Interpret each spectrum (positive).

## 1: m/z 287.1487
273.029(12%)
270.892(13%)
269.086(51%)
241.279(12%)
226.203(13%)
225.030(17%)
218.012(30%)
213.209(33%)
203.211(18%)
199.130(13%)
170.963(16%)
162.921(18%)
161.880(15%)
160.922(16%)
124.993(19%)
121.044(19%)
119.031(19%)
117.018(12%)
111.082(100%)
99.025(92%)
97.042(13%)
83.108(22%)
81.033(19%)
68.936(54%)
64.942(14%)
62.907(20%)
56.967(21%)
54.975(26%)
No annotation. Elutes at 2.8 min.

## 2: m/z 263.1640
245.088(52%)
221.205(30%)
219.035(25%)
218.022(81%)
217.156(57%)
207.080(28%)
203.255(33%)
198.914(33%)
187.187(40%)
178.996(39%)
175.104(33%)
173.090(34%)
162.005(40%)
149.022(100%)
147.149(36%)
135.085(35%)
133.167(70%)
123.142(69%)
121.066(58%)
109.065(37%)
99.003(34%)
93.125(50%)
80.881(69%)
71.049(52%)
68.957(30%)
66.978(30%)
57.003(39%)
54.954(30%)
Best ion formula, uncertain: C16H23O3+. Elutes at 2.8 min.

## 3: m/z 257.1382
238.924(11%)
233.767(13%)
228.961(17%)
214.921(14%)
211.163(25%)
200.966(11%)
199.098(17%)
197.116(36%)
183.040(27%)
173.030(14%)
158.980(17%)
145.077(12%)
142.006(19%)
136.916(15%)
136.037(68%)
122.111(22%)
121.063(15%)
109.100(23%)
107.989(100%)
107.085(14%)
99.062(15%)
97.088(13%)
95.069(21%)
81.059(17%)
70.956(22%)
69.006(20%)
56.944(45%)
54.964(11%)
Precursor loses C2H4O2 to 197.116. Elutes at 2.8 min.

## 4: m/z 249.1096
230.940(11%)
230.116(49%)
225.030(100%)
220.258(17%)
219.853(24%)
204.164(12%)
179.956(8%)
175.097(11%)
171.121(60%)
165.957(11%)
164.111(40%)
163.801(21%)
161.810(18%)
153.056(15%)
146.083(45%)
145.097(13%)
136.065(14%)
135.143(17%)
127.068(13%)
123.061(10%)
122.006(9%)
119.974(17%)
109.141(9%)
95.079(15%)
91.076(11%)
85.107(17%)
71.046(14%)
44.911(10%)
Best ion formula, uncertain: C12H18NaO4+. This scan alone may not settle the call. Much of the strong signal is not assigned to this ion. Elutes at 2.8 min.

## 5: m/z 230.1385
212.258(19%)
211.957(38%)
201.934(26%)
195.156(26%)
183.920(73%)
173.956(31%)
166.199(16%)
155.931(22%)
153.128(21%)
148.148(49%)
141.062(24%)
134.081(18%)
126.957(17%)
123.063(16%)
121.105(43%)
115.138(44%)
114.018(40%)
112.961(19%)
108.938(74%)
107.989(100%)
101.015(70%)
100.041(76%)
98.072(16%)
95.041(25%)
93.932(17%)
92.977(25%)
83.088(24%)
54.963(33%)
Best ion formula, uncertain: C11H20NO4+. Elutes at 2.8 min.

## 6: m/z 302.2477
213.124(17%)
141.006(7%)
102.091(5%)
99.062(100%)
Best ion formula, uncertain: C20H32NO+. Much of the strong signal is not assigned to this ion. Elutes at 2.8 min.

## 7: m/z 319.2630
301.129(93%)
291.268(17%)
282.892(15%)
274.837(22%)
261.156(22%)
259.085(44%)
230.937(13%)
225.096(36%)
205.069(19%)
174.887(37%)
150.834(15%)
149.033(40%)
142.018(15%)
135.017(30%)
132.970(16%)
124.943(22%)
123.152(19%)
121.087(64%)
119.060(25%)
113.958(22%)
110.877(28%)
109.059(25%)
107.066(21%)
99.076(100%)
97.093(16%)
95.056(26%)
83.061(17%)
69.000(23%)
Best ion formula, uncertain: C21H35O2+. Much of the strong signal is not assigned to this ion. Elutes at 2.8 min.

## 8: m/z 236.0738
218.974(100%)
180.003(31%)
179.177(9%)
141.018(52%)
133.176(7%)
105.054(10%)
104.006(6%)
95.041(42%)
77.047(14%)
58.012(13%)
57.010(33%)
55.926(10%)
Ion formula C12H14NO2S+; adduct and structure open. This scan alone may not settle the call. Much of the strong signal is not assigned to this ion. Elutes at 2.8 min.

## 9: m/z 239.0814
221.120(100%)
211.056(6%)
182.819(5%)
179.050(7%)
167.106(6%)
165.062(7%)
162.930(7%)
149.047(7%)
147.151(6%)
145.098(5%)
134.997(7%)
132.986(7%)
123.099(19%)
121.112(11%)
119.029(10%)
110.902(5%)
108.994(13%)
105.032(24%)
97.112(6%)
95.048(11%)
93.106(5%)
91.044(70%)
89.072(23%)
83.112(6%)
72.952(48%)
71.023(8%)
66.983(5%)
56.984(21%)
Best ion formula, uncertain: C14H11N2O2+. This scan alone may not settle the call. Elutes at 2.8 min.

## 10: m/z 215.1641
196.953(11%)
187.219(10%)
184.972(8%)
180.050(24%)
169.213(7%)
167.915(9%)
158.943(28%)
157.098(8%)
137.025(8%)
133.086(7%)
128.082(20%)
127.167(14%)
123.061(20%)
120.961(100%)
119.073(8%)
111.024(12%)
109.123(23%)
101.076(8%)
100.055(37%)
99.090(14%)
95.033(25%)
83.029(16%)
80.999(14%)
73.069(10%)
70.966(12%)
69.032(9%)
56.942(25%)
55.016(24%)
No annotation. Elutes at 2.8 min.

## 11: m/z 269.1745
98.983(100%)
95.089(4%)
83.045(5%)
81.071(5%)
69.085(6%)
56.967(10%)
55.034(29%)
Ion formula C15H25O4+; adduct and structure open. This scan alone may not settle the call. Much of the strong signal is not assigned to this ion. Elutes at 2.8 min.

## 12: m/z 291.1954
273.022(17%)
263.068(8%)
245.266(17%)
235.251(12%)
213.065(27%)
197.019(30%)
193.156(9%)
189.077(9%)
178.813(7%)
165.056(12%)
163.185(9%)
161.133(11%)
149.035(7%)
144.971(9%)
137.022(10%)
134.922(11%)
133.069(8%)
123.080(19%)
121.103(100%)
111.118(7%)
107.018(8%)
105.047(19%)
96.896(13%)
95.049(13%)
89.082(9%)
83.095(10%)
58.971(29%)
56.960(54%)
Best ion formula, uncertain: C18H27O3+. Much of the strong signal is not assigned to this ion. Elutes at 2.9 min.

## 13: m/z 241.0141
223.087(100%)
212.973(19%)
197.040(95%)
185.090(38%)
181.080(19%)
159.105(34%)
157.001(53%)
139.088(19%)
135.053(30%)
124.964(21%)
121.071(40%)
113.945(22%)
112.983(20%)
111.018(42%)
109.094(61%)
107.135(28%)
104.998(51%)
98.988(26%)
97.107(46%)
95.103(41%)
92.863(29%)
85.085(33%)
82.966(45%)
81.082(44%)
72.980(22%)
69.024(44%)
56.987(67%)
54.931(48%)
Unassigned. Elutes at 2.9 min.

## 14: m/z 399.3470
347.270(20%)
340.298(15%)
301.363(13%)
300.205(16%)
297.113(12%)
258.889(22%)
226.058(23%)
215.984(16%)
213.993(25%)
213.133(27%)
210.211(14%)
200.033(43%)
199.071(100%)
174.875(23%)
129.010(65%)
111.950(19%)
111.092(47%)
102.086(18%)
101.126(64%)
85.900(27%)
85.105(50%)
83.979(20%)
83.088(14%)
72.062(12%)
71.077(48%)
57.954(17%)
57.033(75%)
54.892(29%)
Best ion formula, uncertain: C24H47O4+. Much of the strong signal is not assigned to this ion. Elutes at 2.9 min.

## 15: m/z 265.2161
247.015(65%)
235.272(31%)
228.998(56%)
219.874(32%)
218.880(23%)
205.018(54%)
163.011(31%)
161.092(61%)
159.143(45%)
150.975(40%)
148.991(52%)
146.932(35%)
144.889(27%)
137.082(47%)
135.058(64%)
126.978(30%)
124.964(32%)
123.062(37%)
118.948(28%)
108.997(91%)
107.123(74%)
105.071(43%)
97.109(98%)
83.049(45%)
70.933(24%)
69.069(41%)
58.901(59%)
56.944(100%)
Best ion formula, uncertain: C17H29O2+. Much of the strong signal is not assigned to this ion. Elutes at 2.9 min.

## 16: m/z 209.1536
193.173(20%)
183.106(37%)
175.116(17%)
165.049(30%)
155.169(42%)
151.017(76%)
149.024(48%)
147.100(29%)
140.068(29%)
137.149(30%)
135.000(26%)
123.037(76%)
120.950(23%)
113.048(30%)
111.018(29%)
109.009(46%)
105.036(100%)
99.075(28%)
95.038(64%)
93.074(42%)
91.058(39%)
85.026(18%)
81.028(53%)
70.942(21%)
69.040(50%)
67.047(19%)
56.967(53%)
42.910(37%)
Best ion formula, uncertain: C13H21O2+. This scan alone may not settle the call. Much of the strong signal is not assigned to this ion. Elutes at 2.9 min.

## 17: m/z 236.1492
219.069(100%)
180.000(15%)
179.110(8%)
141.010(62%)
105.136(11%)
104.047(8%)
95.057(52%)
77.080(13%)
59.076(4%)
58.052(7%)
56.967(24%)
Best ion formula, uncertain: C10H22NO5+. Another ion of the same compound would help confirm this. Much of the strong signal is not assigned to this ion. Elutes at 2.9 min.

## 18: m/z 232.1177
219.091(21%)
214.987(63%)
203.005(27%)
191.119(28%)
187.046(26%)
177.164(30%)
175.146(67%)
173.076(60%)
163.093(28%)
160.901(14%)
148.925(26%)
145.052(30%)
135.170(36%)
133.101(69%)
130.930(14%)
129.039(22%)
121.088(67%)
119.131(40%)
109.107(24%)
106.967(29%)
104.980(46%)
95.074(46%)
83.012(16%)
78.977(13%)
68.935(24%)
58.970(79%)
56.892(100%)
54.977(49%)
No annotation. Elutes at 3.0 min.

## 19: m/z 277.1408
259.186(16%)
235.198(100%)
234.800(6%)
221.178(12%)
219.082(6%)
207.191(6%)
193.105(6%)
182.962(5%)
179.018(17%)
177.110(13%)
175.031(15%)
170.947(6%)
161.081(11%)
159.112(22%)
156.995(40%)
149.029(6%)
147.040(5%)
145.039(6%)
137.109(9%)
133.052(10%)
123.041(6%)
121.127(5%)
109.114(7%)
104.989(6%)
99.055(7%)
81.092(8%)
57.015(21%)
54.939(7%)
No annotation. Elutes at 3.0 min.

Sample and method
Source: Homo sapiens
MS platform: Orbitrap Eclipse
Material: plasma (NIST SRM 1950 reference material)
Method: MS/MS in quadrupole linear ion trap
Title: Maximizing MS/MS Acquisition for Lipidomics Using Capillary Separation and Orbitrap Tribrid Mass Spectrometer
